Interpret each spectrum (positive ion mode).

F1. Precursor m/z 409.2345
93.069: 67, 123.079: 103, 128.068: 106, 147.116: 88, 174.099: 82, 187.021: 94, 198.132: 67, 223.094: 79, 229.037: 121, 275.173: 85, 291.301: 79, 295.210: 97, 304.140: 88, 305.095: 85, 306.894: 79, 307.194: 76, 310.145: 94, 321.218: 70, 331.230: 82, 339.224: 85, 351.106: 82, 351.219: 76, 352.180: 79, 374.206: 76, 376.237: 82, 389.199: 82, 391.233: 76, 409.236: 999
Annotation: Composition C24H34NaO4+; not identified further. This ion alone may not settle the call. It comes off at 4.7 min.

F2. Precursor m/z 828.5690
87.045: 62 [C4H7O2+], 133.088: 44, 145.101: 25, 177.125: 22, 197.112: 59, 199.131: 37, 201.161: 24, 215.128: 671 [C11H19O4+], 216.129: 121, 227.200: 999 [C14H27O2+], 228.201: 183, 241.145: 39, 243.289: 39, 259.155: 85 [C13H23O5+], 285.166: 30, 303.177: 51, 311.298: 22, 347.201: 24, 381.115: 25, 485.349: 29, 567.302: 22, 619.432: 23, 749.522: 20, 824.543: 34, 826.979: 28, 828.567: 534 [precursor]
Annotation: Tentative composition C41H82NO15+. (p = 0.61). It comes off at 6.9 min.
Chance of each structure for C41H78O15 [M+NH4]+: CCCCCCCCCCCC(=O)OCCOCCOCCOCCOCCOCCOCCOCCOCCOCCOC(=O)CCCCCCCC(=O)O (in silico) (0.15) | something else (0.85)

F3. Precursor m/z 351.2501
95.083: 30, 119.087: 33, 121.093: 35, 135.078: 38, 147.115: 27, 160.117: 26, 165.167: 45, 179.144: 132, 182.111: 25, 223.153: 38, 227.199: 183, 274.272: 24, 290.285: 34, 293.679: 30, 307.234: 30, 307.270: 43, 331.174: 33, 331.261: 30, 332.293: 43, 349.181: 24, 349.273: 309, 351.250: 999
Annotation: Tentative composition C19H36NaO4+. This ion alone may not settle the call. It comes off at 6.5 min.

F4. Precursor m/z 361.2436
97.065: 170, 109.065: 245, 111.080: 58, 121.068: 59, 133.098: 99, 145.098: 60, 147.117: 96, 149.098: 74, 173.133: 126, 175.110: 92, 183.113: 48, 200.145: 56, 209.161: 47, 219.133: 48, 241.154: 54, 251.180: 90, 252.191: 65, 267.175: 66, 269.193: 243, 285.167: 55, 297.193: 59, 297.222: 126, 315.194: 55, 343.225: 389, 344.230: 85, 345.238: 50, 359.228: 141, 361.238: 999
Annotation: By mass alone: 147.117 C11H15+, 97.065 C6H9O+. No formula scored well. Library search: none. It comes off at 4.4 min.

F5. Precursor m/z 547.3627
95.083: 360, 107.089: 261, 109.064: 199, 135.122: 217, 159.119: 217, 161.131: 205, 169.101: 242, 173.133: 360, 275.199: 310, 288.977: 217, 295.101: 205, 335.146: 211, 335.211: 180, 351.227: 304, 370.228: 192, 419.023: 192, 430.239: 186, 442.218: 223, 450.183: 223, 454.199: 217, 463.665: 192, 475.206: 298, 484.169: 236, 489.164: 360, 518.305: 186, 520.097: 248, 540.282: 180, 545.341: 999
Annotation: By mass alone: 173.133 C13H17+, 169.101 C13H13+, 161.131 C12H17+. No formula scored well. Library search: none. It comes off at 5.5 min.

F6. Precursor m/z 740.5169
87.047: 25, 117.095: 28, 133.087: 28, 144.079: 33, 147.109: 27, 172.094: 39, 197.118: 63 [C11H17O3+], 198.115: 26, 215.128: 534 [C11H19O4+], 216.072: 25, 216.131: 57, 227.200: 999 [C14H27O2+], 228.203: 115, 229.210: 28, 241.149: 33, 255.224: 31, 259.155: 39, 303.183: 34, 313.298: 25, 329.190: 31, 352.222: 28, 383.273: 61 [C29H35+], 563.357: 33, 569.323: 33, 583.359: 25, 683.364: 24, 737.497: 55, 740.513: 434 [precursor]
Annotation: Likely formula C37H70O13 ([M+NH4]+, ion C37H74NO13+). A better scan would help confirm this. (p = 0.86). It comes off at 7.0 min.
Chance of each structure for C37H70O13 [M+NH4]+: CCCCCCCCCCCC(=O)OCCOCCOCCOCCOCCOCCOCCOCCOC(=O)CCCCCCCC(=O)O (in silico) (0.12) | C#CCOCCOCCOCCOCCOCCOCCOCCOCCOCCOCCOCCOC(=O)CCCCCCCCCCC (0.03) | something else (0.85)

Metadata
Organism or sample type: Homo sapiens
Mass spectrometer: maXis
Study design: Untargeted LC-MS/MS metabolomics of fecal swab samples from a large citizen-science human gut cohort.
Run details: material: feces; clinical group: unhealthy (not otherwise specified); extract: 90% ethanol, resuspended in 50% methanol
Study: AmericanGut3K dataset
